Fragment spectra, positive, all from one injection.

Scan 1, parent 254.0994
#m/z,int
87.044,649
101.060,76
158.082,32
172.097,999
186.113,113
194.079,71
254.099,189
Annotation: Tentatively 2-[acetyl(2-acetyloxyethyl)amino]ethyl acetate, CC(=O)OCCN(CCOC(C)=O)C(C)=O (C10H17NO5, [M+Na]+). Likely class: Carboxylic acids and derivatives. Observed at 4.6 min.
Structure candidates for C10H17NO5 [M+Na]+, most likely first: 65% 2-[acetyl(2-acetyloxyethyl)amino]ethyl acetate, CC(=O)OCCN(CCOC(C)=O)C(C)=O | 35% not listed
Peak formulas, by exact mass: 254.099: precursor | 194.079: C8H13NNaO3+ | 186.113: C9H16NO3+ | 172.097: C8H14NO3+ | 101.060: C5H9O2+ | 87.044: C4H7O2+

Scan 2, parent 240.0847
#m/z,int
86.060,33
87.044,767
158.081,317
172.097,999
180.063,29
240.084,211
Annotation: Ion C9H15NNaO5+, likely [M+Na]+ of C9H15NO5; structure open. Likely class: Carboxylic acids and derivatives. Another ion of the same compound would help confirm this. Observed at 4.7 min.
Peak formulas, by exact mass: 240.084: precursor | 172.097: C8H14NO3+ | 158.081: C7H12NO3+ | 87.044: C4H7O2+

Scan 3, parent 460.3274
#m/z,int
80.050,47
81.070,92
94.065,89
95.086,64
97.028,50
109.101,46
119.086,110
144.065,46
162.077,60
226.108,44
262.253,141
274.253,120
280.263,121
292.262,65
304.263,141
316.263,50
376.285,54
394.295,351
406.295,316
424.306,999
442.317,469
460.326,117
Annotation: Ion C24H46NO7+, likely [M+H]+ of C24H45NO7; structure open. Observed at 4.7 min.
Peak formulas, by exact mass: 460.326: precursor | 442.317: C24H44NO6+ | 424.306: C24H42NO5+ | 406.295: C24H40NO4+ | 394.295: C23H40NO4+ | 376.285: C23H38NO3+ | 316.263: C21H34NO+ | 292.262: C19H34NO+ | 280.263: C18H34NO+ | 262.253: C18H32N+ | 226.108: C11H16NO4+ | 162.077: C6H12NO4+ | 144.065: C6H10NO3+ | 119.086: C9H11+ | 109.101: C8H13+ | 97.028: C5H5O2+ | 95.086: C7H11+ | 94.065: C6H8N+ | 81.070: C6H9+ | 80.050: C5H6N+

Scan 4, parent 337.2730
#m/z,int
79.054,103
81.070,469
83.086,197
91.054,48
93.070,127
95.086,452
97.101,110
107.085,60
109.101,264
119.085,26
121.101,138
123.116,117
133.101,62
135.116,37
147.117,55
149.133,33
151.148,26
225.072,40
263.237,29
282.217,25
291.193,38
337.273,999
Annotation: Tentatively the lipid MG 18:2 (C21H38O4, [M+H-H2O]+). Observed at 5.1 min.
Peak formulas, by exact mass: 337.273: precursor | 263.237: C18H31O+ | 151.148: C11H19+ | 149.133: C11H17+ | 147.117: C11H15+ | 135.116: C10H15+ | 133.101: C10H13+ | 123.116: C9H15+ | 121.101: C9H13+ | 119.085: C9H11+ | 109.101: C8H13+ | 107.085: C8H11+ | 97.101: C7H13+ | 95.086: C7H11+ | 93.070: C7H9+ | 91.054: C7H7+ | 83.086: C6H11+ | 81.070: C6H9+ | 79.054: C6H7+

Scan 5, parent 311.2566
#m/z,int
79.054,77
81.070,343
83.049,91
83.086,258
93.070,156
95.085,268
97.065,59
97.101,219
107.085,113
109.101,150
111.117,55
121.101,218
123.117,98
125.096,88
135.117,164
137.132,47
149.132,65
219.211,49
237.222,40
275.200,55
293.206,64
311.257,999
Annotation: Tentative composition C19H35O3+. A better scan would help confirm this. Observed at 5.1 min.
Peak formulas, by exact mass: 311.257: precursor | 237.222: C16H29O+ | 219.211: C16H27+ | 149.132: C11H17+ | 137.132: C10H17+ | 135.117: C10H15+ | 125.096: C8H13O+ | 123.117: C9H15+ | 121.101: C9H13+ | 111.117: C8H15+ | 109.101: C8H13+ | 107.085: C8H11+ | 97.101: C7H13+ | 97.065: C6H9O+ | 95.085: C7H11+ | 93.070: C7H9+ | 83.086: C6H11+ | 83.049: C5H7O+ | 81.070: C6H9+ | 79.054: C6H7+

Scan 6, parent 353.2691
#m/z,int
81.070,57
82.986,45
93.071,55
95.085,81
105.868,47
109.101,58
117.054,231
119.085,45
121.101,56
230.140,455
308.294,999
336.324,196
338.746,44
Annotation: The ion is C21H37O4+. A better scan would help confirm this. Much of the strong signal is not assigned to this ion. Observed at 5.3 min.

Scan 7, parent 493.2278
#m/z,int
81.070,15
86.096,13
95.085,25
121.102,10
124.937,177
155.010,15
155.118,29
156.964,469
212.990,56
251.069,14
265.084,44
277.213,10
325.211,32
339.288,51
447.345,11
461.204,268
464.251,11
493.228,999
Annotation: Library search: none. Formula: undetermined. Losses from the precursor: CH4O to 461.204. By mass alone: 95.085 C7H11+. Observed at 5.3 min.

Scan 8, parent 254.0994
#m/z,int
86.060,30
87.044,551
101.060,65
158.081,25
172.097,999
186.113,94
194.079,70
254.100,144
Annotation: Tentatively 2-[acetyl(2-acetyloxyethyl)amino]ethyl acetate, CC(=O)OCCN(CCOC(C)=O)C(C)=O (C10H17NO5, [M+Na]+). Likely class: Carboxylic acids and derivatives. Observed at 5.4 min.
Structure candidates for C10H17NO5 [M+Na]+, most likely first: 65% 2-[acetyl(2-acetyloxyethyl)amino]ethyl acetate, CC(=O)OCCN(CCOC(C)=O)C(C)=O | 35% not listed
Peak formulas, by exact mass: 254.100: precursor | 194.079: C8H13NNaO3+ | 186.113: C9H16NO3+ | 172.097: C8H14NO3+ | 101.060: C5H9O2+ | 87.044: C4H7O2+

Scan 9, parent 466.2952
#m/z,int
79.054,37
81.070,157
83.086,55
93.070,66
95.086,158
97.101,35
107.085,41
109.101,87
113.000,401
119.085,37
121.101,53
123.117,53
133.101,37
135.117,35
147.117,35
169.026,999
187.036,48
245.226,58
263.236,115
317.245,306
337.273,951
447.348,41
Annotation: Tentatively CCCCCC=CCC=CCCCCCCCC(=O)OCC(O)COP(=O)(O)OC or a related isomer (C22H41O7P, [M+NH4]+). Observed at 5.4 min.
Structure candidates for C22H41O7P [M+NH4]+, most likely first: 51% CCCCCC=CCC=CCCCCCCCC(=O)OCC(O)COP(=O)(O)OC | 4% CCCCCC=CCC=CCCCCCCCC(=O)OC(CO)COP(=O)(O)OC (in silico) | 45% not listed
Peak formulas, by exact mass: 337.273: C21H37O3+ | 263.236: C18H31O+ | 245.226: C18H29+ | 187.036: C4H12O6P+ | 169.026: C4H10O5P+ | 123.117: C9H15+ | 121.101: C9H13+ | 113.000: CH6O4P+ | 109.101: C8H13+ | 107.085: C8H11+ | 95.086: C7H11+ | 93.070: C7H9+ | 83.086: C6H11+ | 81.070: C6H9+

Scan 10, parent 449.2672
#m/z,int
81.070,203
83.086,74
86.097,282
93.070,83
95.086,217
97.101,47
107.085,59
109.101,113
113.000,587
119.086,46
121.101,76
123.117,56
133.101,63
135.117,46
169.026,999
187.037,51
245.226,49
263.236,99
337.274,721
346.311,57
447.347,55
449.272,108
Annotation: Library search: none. Formula: undetermined. By mass alone: 133.101 C10H13+, 123.117 C9H15+, 121.101 C9H13+, 109.101 C8H13+, 107.085 C8H11+, 95.086 C7H11+, 93.070 C7H9+, 86.097 C5H12N+, 83.086 C6H11+, 81.070 C6H9+. Observed at 5.4 min.

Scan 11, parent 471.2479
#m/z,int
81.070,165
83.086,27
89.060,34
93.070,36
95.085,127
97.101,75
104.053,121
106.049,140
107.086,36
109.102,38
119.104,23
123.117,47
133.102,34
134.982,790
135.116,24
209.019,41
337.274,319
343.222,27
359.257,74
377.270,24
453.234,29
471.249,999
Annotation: Tentatively CCCCCC=CCC=CCCCCCCCC(=O)OCC(O)COP(=O)(O)OC or a related isomer (C22H41O7P, [M+Na]+). Observed at 5.4 min.
Structure candidates for C22H41O7P [M+Na]+, most likely first: 43% CCCCCC=CCC=CCCCCCCCC(=O)OCC(O)COP(=O)(O)OC | 6% CCCCCC=CCC=CCCCCCCCC(=O)OC(CO)COP(=O)(O)OC (in silico) | 51% not listed
Peak formulas, by exact mass: 471.249: precursor | 359.257: C21H36NaO3+ | 337.274: C21H37O3+ | 209.019: C4H11NaO6P+ | 134.982: CH5NaO4P+ | 133.102: C10H13+ | 123.117: C9H15+ | 109.102: C8H13+ | 107.086: C8H11+ | 97.101: C7H13+ | 95.085: C7H11+ | 93.070: C7H9+ | 89.060: C4H9O2+ | 81.070: C6H9+

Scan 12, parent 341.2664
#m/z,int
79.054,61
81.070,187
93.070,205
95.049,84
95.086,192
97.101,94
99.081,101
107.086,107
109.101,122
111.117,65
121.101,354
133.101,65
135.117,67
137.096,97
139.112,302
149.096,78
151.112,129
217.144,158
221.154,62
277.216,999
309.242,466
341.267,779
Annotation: Ion C20H37O4+, likely [M+H]+ of C20H36O4; structure open. A better scan would help confirm this. Observed at 5.5 min.
Peak formulas, by exact mass: 341.267: precursor | 309.242: C19H33O3+ | 277.216: C18H29O2+ | 217.144: C11H21O4+ | 151.112: C10H15O+ | 149.096: C10H13O+ | 139.112: C9H15O+ | 137.096: C9H13O+ | 135.117: C10H15+ | 133.101: C10H13+ | 121.101: C9H13+ | 111.117: C8H15+ | 109.101: C8H13+ | 107.086: C8H11+ | 99.081: C6H11O+ | 97.101: C7H13+ | 95.086: C7H11+ | 95.049: C6H7O+ | 93.070: C7H9+ | 81.070: C6H9+ | 79.054: C6H7+

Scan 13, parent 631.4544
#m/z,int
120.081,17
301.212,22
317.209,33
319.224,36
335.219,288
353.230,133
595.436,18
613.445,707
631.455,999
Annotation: Ion C36H64NaO7+, likely [M+Na]+ of C36H64O7; structure open. Likely class: Fatty Acyls. Observed at 5.5 min.
Peak formulas, by exact mass: 631.455: precursor | 613.445: C36H62NaO6+ | 353.230: C18H34NaO5+ | 335.219: C18H32NaO4+ | 319.224: C18H32NaO3+ | 317.209: C18H30NaO3+

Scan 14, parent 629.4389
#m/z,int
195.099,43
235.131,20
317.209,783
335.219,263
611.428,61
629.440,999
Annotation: Ion C36H62NaO7+, likely [M+Na]+ of C36H62O7; structure open. Observed at 5.7 min.
Peak formulas, by exact mass: 629.440: precursor | 611.428: C36H60NaO6+ | 335.219: C18H32NaO4+ | 317.209: C18H30NaO3+ | 195.099: C9H16NaO3+

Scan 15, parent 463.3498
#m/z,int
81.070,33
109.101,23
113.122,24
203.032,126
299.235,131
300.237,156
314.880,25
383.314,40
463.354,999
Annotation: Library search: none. Formula: undetermined. By mass alone: 109.101 C8H13+, 81.070 C6H9+. Observed at 5.8 min.

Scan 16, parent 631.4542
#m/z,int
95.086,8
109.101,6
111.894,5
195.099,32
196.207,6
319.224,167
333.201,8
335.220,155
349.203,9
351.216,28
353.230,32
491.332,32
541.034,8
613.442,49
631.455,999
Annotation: Ion C36H64NaO7+, likely [M+Na]+ of C36H64O7; structure open. Observed at 5.8 min.
Peak formulas, by exact mass: 631.455: precursor | 613.442: C36H62NaO6+ | 491.332: C27H48NaO6+ | 353.230: C18H34NaO5+ | 349.203: C20H29O5+ | 319.224: C18H32NaO3+ | 195.099: C9H16NaO3+ | 95.086: C7H11+

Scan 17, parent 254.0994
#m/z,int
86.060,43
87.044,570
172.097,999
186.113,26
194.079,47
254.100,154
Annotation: Tentatively 2-[acetyl(2-acetyloxyethyl)amino]ethyl acetate, CC(=O)OCCN(CCOC(C)=O)C(C)=O (C10H17NO5, [M+Na]+). Observed at 5.8 min.
Structure candidates for C10H17NO5 [M+Na]+, most likely first: 65% 2-[acetyl(2-acetyloxyethyl)amino]ethyl acetate, CC(=O)OCCN(CCOC(C)=O)C(C)=O | 35% not listed
Peak formulas, by exact mass: 254.100: precursor | 194.079: C8H13NNaO3+ | 172.097: C8H14NO3+ | 87.044: C4H7O2+ | 86.060: C4H8NO+

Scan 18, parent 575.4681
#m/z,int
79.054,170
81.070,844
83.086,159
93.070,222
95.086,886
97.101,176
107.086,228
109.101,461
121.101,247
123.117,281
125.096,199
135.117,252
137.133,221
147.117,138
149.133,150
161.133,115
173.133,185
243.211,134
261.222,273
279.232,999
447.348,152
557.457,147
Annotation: Tentative composition C36H63O5+. Observed at 5.8 min.
Peak formulas, by exact mass: 557.457: C36H61O4+ | 447.348: C28H47O4+ | 279.232: C18H31O2+ | 261.222: C18H29O+ | 243.211: C18H27+ | 173.133: C13H17+ | 161.133: C12H17+ | 149.133: C11H17+ | 147.117: C11H15+ | 137.133: C10H17+ | 135.117: C10H15+ | 125.096: C8H13O+ | 123.117: C9H15+ | 121.101: C9H13+ | 109.101: C8H13+ | 107.086: C8H11+ | 97.101: C7H13+ | 95.086: C7H11+ | 93.070: C7H9+ | 83.086: C6H11+ | 81.070: C6H9+ | 79.054: C6H7+

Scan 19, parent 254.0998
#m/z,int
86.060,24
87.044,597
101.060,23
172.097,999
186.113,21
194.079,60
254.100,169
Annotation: Tentatively 2-[acetyl(2-acetyloxyethyl)amino]ethyl acetate, CC(=O)OCCN(CCOC(C)=O)C(C)=O (C10H17NO5, [M+Na]+). Likely class: Carboxylic acids and derivatives. Observed at 5.9 min.
Structure candidates for C10H17NO5 [M+Na]+, most likely first: 65% 2-[acetyl(2-acetyloxyethyl)amino]ethyl acetate, CC(=O)OCCN(CCOC(C)=O)C(C)=O | 35% not listed
Peak formulas, by exact mass: 254.100: precursor | 194.079: C8H13NNaO3+ | 172.097: C8H14NO3+ | 87.044: C4H7O2+

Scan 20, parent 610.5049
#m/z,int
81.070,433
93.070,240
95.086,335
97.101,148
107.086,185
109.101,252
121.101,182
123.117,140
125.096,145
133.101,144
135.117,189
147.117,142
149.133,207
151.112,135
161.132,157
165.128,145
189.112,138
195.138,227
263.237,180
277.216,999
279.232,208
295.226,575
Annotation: Ion C36H68NO6+, likely [M+NH4]+ of C36H64O6; structure open. Observed at 5.9 min.
Peak formulas, by exact mass: 295.226: C18H31O3+ | 279.232: C18H31O2+ | 277.216: C18H29O2+ | 263.237: C18H31O+ | 195.138: C12H19O2+ | 189.112: C9H17O4+ | 165.128: C11H17O+ | 161.132: C12H17+ | 151.112: C10H15O+ | 149.133: C11H17+ | 147.117: C11H15+ | 135.117: C10H15+ | 133.101: C10H13+ | 125.096: C8H13O+ | 123.117: C9H15+ | 121.101: C9H13+ | 109.101: C8H13+ | 107.086: C8H11+ | 97.101: C7H13+ | 95.086: C7H11+ | 93.070: C7H9+ | 81.070: C6H9+

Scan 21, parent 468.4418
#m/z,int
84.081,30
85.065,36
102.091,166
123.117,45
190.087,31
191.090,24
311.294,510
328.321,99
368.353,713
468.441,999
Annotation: Likely CCCCCCCCCCCCCCCCCC(=O)OCCN1C(C)(C)CC(O)CC1(C)C or a close isomer (C29H57NO3, [M+H]+). Likely class: Fatty Acyls. Observed at 5.9 min.
Structure candidates for C29H57NO3 [M+H]+, most likely first: 71% CCCCCCCCCCCCCCCCCC(=O)OCCN1C(C)(C)CC(O)CC1(C)C | 29% not listed
Peak formulas, by exact mass: 468.441: precursor | 368.353: C23H46NO2+ | 328.321: C20H42NO2+ | 311.294: C20H39O2+ | 123.117: C9H15+ | 102.091: C5H12NO+ | 85.065: C5H9O+ | 84.081: C5H10N+

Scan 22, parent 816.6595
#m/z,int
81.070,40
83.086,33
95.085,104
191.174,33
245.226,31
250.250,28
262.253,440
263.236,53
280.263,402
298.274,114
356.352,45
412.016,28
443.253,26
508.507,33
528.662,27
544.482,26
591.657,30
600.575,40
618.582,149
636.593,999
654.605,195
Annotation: Tentatively the lipid HexCer 40:1;O4 (C46H89NO10, [M+H]+). Observed at 5.9 min.
Peak formulas, by exact mass: 654.605: C40H80NO5+ | 636.593: C40H78NO4+ | 618.582: C40H76NO3+ | 356.352: C22H46NO2+ | 298.274: C18H36NO2+ | 280.263: C18H34NO+ | 263.236: C18H31O+ | 262.253: C18H32N+ | 95.085: C7H11+

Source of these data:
Organism or sample type: Zea mays
Instrument: Q-Exactive
Preparation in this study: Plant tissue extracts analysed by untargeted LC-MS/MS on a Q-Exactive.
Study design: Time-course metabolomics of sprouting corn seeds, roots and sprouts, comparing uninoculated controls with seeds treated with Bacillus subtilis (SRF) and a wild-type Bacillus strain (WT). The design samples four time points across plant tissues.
Time: time point T1
Material: seed
Treatment: uninoculated control
Data set: Corn Time Laps II
Keywords: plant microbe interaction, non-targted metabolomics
